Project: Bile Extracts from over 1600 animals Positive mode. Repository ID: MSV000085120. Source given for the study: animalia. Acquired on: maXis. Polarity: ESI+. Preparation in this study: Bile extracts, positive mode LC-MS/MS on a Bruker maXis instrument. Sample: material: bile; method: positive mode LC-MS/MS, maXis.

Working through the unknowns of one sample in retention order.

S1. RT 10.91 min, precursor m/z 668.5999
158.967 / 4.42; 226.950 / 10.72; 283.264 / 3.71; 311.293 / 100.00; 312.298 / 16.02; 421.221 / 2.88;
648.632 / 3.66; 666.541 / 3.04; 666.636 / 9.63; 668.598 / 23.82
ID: Likely inorganic or metal-containing ion. This scan alone may not settle the call. Estimated probability 0.51.

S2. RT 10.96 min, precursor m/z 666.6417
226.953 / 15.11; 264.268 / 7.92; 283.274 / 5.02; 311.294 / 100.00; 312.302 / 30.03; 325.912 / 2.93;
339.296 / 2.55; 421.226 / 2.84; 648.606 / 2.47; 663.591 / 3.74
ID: Tentatively dimethylbis[2-(octadecanoyloxy)ethyl]azanium, CCCCCCCCCCCCCCCCCC(=O)OCC[N+](C)(C)CCOC(=O)CCCCCCCCCCCCCCCCC or a related isomer (C42H84NO4, [M]+). Estimated probability 0.51.
Ranked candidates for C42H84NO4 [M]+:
- dimethylbis[2-(octadecanoyloxy)ethyl]azanium, CCCCCCCCCCCCCCCCCC(=O)OCC[N+](C)(C)CCOC(=O)CCCCCCCCCCCCCCCCC (0.51)
- none of these (0.49)
Peaks:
- 264.268 C18H34N+
- 311.294 C20H39O2+

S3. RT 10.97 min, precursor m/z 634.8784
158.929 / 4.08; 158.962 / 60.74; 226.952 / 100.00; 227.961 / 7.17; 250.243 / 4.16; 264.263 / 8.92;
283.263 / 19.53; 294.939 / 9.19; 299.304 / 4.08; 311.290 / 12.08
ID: Likely inorganic or metal-containing ion. Estimated probability 0.80.

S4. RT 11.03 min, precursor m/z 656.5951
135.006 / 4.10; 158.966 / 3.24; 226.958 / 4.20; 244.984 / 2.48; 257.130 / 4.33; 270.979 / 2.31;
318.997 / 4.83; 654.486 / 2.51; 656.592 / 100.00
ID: Tentative composition C41H79NNaO3+. Another ion of the same compound would help confirm this.

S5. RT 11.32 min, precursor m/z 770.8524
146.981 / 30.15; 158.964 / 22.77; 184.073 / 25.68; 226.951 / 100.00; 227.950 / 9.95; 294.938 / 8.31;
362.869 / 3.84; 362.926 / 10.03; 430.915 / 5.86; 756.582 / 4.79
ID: Likely salt cluster ion: C11H7O18F6Na10+. This scan alone may not settle the call. Estimated probability 0.88.

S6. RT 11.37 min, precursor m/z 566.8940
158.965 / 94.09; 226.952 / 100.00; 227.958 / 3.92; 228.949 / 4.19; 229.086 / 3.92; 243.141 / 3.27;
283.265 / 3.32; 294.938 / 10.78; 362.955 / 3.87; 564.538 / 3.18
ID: Likely inorganic or metal-containing ion. Estimated probability 0.80.

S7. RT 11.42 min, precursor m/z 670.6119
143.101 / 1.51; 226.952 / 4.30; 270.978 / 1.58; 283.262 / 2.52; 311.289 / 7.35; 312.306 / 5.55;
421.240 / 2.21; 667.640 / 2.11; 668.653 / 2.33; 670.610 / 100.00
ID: Tentative composition C44H80NO3+. This scan alone may not settle the call.

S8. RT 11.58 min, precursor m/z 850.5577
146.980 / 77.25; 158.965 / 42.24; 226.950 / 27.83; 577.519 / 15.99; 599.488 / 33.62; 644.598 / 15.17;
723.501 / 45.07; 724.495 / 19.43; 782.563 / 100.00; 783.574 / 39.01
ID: Tentative composition C45H82NNaO10P+. Another ion of the same compound would help confirm this. Estimated probability 0.54.
Peaks:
- 146.980 C2H5NaO4P+

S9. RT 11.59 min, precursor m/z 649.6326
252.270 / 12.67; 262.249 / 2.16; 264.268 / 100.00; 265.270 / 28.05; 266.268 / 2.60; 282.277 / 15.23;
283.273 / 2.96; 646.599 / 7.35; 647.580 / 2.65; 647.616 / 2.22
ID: Probably Cer 42:2;O2, C42H81NO3, as [M+H]+. The selected precursor is its M+1 isotope peak. Estimated probability 0.86.

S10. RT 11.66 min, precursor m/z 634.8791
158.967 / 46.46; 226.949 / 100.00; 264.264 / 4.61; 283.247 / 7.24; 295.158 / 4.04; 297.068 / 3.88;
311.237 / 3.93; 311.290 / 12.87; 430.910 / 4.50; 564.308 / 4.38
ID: Likely inorganic or metal-containing ion. Estimated probability 0.80.

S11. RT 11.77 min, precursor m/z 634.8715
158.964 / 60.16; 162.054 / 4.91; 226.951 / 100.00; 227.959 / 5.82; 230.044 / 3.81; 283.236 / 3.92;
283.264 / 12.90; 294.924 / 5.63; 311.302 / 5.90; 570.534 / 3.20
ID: Likely inorganic or metal-containing ion. Estimated probability 0.80.

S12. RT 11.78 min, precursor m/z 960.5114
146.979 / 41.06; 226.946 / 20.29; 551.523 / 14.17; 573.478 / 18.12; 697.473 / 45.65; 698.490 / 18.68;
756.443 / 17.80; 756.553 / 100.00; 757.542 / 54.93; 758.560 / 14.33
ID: Tentative composition C47H78NO19+. Estimated probability 0.84.
Peaks:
- 697.473 C35H69O13+

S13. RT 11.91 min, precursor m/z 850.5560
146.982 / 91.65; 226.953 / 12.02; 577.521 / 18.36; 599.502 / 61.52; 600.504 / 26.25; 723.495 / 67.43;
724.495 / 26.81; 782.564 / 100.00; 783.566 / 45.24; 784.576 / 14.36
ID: Tentative composition C45H82NNaO10P+. Another ion of the same compound would help confirm this. Estimated probability 0.70.
Peaks:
- 146.982 C2H5NaO4P+

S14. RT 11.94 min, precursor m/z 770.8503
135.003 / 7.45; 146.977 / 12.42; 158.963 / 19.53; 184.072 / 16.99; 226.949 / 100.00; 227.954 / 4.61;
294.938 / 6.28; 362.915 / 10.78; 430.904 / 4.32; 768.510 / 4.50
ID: Likely salt cluster ion: C11H7O18F6Na10+. This scan alone may not settle the call. Estimated probability 0.88.

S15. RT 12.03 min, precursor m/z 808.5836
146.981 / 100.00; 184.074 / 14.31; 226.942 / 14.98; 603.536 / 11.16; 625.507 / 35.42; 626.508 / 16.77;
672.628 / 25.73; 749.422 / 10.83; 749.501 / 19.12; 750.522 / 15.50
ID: Tentative composition C46H83NO8P+.

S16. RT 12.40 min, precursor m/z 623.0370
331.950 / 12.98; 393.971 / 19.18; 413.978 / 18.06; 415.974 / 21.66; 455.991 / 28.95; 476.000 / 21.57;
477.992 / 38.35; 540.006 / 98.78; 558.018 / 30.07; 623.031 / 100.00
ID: Likely inorganic or metal-containing ion. This scan alone may not settle the call. Estimated probability 0.60.

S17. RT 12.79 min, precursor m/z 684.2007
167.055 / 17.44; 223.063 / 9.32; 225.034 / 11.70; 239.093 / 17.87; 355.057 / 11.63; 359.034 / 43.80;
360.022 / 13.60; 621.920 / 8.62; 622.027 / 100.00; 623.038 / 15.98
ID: Likely siloxane background ion. This scan alone may not settle the call. Estimated probability 0.93.

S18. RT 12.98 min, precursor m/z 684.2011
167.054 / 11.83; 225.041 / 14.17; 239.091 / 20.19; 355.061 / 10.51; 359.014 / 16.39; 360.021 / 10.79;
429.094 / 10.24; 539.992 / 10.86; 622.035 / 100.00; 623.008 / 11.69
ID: Likely siloxane background ion. This scan alone may not settle the call. Estimated probability 0.93.
